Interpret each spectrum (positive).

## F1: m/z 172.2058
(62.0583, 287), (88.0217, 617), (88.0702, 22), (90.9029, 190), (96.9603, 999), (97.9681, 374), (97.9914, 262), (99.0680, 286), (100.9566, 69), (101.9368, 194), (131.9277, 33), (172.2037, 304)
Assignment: The ion is C11H26N+. Some main peaks are unassigned, so the spectrum may be mixed. Elutes at 774 s.

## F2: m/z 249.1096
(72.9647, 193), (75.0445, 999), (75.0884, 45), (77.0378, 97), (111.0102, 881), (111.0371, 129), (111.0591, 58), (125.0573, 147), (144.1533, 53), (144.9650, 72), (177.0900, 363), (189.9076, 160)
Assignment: Ion formula probably C12H18NaO4+. Elutes at 776 s.
Peaks:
75.0445 C3H7O2+
77.0378 C6H5+
125.0573 C5H10NaO2+
177.0900 C11H13O2+ (CH5NaO2 lost)

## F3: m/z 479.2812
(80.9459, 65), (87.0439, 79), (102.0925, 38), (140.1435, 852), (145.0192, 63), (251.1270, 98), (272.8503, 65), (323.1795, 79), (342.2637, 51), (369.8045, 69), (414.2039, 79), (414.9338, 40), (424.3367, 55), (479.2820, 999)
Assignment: Low-mass fragments fit 140.1435 C9H18N+, 87.0439 C4H7O2+. Elutes at 779 s.

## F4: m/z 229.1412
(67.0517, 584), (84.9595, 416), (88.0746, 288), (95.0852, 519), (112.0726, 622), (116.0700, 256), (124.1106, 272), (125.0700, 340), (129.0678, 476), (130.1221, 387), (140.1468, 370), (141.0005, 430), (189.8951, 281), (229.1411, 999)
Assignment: Low-mass fragments fit 95.0852 C7H11+. Elutes at 781 s.

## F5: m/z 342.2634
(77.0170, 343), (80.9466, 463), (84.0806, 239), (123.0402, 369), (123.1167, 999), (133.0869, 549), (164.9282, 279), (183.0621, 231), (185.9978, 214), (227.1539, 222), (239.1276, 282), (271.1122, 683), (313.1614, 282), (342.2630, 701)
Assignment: Ion formula probably C19H36NO4+. Some main peaks are unassigned, so the spectrum may be mixed. Elutes at 782 s.

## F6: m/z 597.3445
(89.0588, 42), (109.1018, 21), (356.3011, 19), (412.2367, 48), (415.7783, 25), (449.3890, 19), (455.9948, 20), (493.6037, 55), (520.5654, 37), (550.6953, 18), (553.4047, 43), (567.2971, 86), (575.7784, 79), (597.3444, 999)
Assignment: Ion formula probably C26H54NaO13+. This ion alone may not settle the call. Elutes at 787 s.

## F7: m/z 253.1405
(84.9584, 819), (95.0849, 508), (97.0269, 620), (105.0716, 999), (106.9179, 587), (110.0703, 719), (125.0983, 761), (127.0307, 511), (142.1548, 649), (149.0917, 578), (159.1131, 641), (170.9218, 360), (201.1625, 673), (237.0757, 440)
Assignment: Low-mass fragments fit 149.0917 C5H13N2O3+, 110.0703 C5H8N3+, 95.0849 C7H11+. Possible markers: 110.0703 (histidine immonium). Elutes at 788 s.

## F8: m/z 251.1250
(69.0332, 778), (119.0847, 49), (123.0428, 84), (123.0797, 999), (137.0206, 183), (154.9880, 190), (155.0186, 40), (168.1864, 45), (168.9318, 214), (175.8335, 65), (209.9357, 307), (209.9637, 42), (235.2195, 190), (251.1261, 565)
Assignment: Ion formula probably C12H20NaO4+. Elutes at 788 s.
Peaks:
69.0332 C4H5O+
119.0847 C9H11+
123.0797 C8H11O+
137.0206 C5H6NaO3+
251.1261 C12H20NaO4+ (precursor)

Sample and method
Sample origin: Homo sapiens
MS platform: 6540 Q-TOF LC/MS
Study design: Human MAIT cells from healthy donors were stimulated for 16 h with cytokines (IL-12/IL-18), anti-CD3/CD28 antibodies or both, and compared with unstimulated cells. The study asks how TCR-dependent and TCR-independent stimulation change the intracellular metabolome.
Time: 16 h
Treatment: IL-12/IL-18 plus anti-CD3/CD28
Material: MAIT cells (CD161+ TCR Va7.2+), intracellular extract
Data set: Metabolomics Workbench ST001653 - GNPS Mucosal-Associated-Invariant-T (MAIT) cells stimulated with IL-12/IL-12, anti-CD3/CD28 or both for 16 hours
